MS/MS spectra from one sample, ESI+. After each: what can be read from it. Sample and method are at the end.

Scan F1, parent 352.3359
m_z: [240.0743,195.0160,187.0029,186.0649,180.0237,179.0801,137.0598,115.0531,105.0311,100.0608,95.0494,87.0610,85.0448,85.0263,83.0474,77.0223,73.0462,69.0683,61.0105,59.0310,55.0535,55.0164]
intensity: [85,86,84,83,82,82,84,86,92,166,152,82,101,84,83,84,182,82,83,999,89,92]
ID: Fragments with one fitting formula: 115.0531 C9H7+, 95.0494 C6H7O+, 77.0223 C2H5O3+, 69.0683 C5H9+, 55.0535 C4H7+, 55.0164 C3H3O+. tR 22.2 min.

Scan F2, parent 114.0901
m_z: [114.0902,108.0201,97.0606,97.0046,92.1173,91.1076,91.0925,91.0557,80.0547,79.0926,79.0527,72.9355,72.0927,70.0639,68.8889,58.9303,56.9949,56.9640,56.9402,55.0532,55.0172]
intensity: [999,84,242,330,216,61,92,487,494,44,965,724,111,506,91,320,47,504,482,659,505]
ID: Ion C6H12NO+, likely [M+H]+ of C6H11NO; structure open. tR 22.3 min.

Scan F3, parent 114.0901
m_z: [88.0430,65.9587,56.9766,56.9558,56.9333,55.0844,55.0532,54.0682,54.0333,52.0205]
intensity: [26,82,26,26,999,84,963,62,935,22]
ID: Tentative composition C6H12NO+. Confidence 0.65. tR 22.3 min.
Fragment ions: 54.0333: C3H4N+ loss of C3H8O | 55.0532: C4H7+ loss of C2H5NO
Candidates for C6H11NO [M+H]+, with the chance of each: 0.09 1-pyrrolidin-1-ylethenol, C=C(O)N1CCCC1 | 0.03 2-(methoxymethyl)butanenitrile, CCC(C#N)COC | 0.88 other

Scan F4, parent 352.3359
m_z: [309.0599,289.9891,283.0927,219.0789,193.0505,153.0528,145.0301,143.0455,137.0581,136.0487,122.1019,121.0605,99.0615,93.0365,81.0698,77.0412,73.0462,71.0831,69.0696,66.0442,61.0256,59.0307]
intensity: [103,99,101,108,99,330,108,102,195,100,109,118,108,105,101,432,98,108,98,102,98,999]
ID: Fragments with one fitting formula: 81.0698 C6H9+, 69.0696 C5H9+. tR 22.3 min.

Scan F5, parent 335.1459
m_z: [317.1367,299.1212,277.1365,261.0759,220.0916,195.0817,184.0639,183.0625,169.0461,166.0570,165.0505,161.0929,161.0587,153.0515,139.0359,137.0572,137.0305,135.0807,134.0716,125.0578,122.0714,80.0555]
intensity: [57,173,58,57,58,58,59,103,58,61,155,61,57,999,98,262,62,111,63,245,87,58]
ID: Ion C18H23O6+, likely [M+H]+ of C18H22O6; structure open. Some main peaks are unassigned, so the spectrum may be mixed. tR 22.4 min.

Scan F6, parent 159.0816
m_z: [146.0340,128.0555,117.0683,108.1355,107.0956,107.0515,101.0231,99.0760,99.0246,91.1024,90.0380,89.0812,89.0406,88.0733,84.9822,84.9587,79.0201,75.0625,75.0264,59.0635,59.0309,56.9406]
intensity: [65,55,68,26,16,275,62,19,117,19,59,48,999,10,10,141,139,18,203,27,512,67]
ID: Unassigned. tR 22.4 min.

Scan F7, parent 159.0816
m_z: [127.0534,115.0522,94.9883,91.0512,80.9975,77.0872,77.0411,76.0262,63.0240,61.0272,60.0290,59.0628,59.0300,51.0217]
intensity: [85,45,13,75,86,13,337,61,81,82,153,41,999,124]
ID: Fragments with one fitting formula: 127.0534 C10H7+. tR 22.4 min.

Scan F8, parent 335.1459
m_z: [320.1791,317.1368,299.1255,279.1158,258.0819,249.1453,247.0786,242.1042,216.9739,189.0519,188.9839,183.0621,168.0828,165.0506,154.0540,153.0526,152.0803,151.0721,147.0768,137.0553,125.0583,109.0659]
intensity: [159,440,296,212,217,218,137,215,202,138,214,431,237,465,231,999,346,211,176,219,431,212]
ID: Ion C18H23O6+, likely [M+H]+ of C18H22O6; structure open. Some main peaks are unassigned, so the spectrum may be mixed. tR 22.4 min.

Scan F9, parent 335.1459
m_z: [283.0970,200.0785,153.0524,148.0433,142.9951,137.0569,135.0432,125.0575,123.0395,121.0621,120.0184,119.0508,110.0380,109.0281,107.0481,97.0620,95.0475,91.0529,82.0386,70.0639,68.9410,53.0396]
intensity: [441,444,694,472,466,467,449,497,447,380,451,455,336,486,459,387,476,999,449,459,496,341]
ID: Fragments with one fitting formula: 109.0281 C6H5O2+, 91.0529 C7H7+, 82.0386 C3H4N3+, 70.0639 C4H8N+. Commonly read as 91.0529 (benzyl or tropylium), 70.0639 (proline immonium), though other structures fit. tR 22.4 min.

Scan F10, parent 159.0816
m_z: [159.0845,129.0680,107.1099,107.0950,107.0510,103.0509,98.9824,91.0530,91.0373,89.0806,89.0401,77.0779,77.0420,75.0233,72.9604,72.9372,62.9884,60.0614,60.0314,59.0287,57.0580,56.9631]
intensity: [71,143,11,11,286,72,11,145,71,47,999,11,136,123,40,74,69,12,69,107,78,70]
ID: No annotation. tR 22.5 min.

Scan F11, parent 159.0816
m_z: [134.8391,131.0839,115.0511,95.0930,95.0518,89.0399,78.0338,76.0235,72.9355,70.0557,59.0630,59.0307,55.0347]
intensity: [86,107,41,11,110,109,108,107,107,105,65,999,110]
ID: Not annotated. tR 22.5 min.

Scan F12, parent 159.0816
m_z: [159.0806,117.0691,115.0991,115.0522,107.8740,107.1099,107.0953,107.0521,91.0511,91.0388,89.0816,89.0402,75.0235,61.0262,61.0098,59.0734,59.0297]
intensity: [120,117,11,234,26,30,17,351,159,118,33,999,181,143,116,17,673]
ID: Fragments with one fitting formula: 117.0691 C9H9+. tR 22.5 min.

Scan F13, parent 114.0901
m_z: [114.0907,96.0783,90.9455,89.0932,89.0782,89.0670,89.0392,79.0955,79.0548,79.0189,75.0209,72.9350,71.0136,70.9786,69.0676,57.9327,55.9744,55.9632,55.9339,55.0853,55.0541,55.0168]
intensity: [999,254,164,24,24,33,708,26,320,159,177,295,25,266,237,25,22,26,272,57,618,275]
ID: The ion is C6H12NO+. A better scan would help confirm this. tR 22.5 min.

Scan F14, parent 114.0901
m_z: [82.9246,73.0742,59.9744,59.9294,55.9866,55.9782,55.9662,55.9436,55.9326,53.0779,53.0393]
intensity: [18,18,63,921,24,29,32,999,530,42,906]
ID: Tentative composition C6H12NO+. Some main peaks are unassigned, so the spectrum may be mixed. tR 22.6 min.

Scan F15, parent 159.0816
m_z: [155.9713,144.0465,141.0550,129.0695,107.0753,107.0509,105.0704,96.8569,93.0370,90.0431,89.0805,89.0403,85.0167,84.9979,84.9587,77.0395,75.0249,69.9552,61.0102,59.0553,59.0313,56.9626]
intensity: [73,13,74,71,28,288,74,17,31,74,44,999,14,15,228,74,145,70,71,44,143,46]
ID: Fragments with one fitting formula: 129.0695 C10H9+. Formula candidates: C8H15OS+, score 0.31. tR 22.6 min.

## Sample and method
Organism or sample type: Brachypodium distachyon
Instrument: 6520 Quadrupole Time-of-Flight LC/MS
Sample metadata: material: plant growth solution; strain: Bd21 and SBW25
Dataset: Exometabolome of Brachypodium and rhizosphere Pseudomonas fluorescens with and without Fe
